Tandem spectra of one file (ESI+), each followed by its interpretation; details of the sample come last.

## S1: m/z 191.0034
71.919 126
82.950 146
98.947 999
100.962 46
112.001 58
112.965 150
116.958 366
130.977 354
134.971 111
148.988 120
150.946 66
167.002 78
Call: Likely inorganic or metal-containing ion. Eluted at 0.9 min.

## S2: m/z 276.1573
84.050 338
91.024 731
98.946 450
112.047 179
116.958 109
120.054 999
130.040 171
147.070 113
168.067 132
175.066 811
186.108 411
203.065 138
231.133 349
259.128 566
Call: No annotation. Eluted at 0.8 min.

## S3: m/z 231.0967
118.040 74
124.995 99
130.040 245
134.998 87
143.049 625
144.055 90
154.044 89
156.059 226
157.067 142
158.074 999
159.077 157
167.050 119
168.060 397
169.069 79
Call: Not annotated. Eluted at 1.7 min.

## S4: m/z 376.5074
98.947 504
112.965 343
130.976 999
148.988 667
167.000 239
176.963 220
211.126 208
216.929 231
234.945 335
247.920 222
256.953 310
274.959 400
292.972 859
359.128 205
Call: Likely inorganic or metal-containing ion. Eluted at 1.3 min.

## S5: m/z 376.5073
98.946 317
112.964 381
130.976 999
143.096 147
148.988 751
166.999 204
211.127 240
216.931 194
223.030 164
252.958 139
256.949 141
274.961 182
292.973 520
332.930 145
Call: Likely inorganic or metal-containing ion. Eluted at 0.7 min.

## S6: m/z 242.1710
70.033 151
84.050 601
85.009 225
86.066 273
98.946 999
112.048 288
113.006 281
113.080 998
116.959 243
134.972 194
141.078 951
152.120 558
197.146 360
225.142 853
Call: No annotation. Eluted at 0.7 min.

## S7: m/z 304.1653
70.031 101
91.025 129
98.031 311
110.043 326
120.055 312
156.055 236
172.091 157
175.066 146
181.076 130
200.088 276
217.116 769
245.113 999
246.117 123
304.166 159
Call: Reads as magnesium adduct ion (MgC14H29O3Cl+). Eluted at 1.1 min.

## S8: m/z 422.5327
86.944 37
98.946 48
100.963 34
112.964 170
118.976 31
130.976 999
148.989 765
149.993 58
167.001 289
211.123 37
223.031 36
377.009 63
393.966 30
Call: Likely inorganic or metal-containing ion. Eluted at 2.0 min.

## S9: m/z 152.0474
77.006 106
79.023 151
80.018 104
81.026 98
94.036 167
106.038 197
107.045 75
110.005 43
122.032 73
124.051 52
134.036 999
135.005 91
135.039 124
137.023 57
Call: Losses from the precursor: H2O to 134.036. Eluted at 0.3 min.

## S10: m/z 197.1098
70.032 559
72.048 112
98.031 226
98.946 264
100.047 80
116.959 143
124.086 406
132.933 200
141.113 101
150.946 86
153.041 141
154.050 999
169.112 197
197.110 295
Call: Unassigned. Eluted at 1.8 min.

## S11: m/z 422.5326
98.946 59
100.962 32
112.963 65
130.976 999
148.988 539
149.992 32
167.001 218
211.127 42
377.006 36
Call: Likely inorganic or metal-containing ion. Eluted at 0.7 min.

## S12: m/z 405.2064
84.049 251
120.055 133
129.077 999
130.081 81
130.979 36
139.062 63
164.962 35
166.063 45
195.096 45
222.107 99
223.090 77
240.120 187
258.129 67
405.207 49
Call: Reads as magnesium adduct ion (MgC14H34N2O8Na+). Eluted at 2.2 min.

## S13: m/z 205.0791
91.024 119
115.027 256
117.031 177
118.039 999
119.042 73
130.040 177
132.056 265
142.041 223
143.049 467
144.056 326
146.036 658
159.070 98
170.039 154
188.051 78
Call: No confident match or formula. Eluted at 0.8 min.

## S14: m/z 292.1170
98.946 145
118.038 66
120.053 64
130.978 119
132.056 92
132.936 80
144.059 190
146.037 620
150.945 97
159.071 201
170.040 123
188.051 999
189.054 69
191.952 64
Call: No confident match or formula. Eluted at 1.4 min.

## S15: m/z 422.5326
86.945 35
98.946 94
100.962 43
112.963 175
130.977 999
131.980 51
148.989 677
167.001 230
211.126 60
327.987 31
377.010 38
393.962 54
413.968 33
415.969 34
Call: Likely inorganic or metal-containing ion. Eluted at 1.3 min.

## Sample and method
Species named by the depositors: Skin microbe isolates
Mass spectrometer: impact HD
Extract: SPE HLB, 100% MeOH elution
Medium: TSB
Material: culture extract of skin isolate
Setting: human skin isolate
Dataset: Human Skin Microbiome Isolates
Keywords: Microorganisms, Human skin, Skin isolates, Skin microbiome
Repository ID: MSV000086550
